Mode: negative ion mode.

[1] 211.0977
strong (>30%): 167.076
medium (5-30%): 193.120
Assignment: Ion C11H15O4-, likely [M-H]- of C11H16O4; structure open. Much of the strong signal is not assigned to this ion. RT = 61.3 min Collision energy 35.

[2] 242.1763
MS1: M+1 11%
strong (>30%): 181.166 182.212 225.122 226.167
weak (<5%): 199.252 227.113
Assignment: Tentative composition C13H24NO3-. This scan alone may not settle the call. Much of the strong signal is not assigned to this ion. RT = 62.4 min Collision energy 35.

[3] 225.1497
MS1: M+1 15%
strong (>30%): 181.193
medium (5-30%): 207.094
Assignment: Tentative composition C13H21O3-. Much of the strong signal is not assigned to this ion. RT = 62.5 min Collision energy 35.

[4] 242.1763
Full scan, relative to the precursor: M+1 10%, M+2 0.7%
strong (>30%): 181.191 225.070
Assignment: Tentative composition C13H24NO3-. This scan alone may not settle the call. Much of the strong signal is not assigned to this ion. RT = 62.7 min Collision energy 35.

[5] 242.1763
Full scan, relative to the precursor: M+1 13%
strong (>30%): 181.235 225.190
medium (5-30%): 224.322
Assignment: Tentative composition C13H24NO3-. This scan alone may not settle the call. Much of the strong signal is not assigned to this ion. RT = 62.7 min Collision energy 35.

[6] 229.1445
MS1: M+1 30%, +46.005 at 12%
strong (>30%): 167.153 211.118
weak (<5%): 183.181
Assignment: Tentative composition C12H21O4-. Much of the strong signal is not assigned to this ion. RT = 65.7 min Collision energy 35.

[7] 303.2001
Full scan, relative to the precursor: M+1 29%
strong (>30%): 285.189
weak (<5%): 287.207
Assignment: Tentative composition C16H31O3S-. Confidence 0.72. RT = 68.1 min Collision energy 35.
Assigned peaks: 285.189 = C16H29O2S-

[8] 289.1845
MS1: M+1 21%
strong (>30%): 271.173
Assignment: Tentative composition C15H29O3S-. Confidence 0.74. RT = 68.7 min Collision energy 35.
Assigned peaks: 271.173 = C15H27O2S-

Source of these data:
Mass spectrometer: LTQ-FT (Thermo Fisher Scientific)
Run details: a blank or control run
Project: LC-MS analysis of parsley
Repository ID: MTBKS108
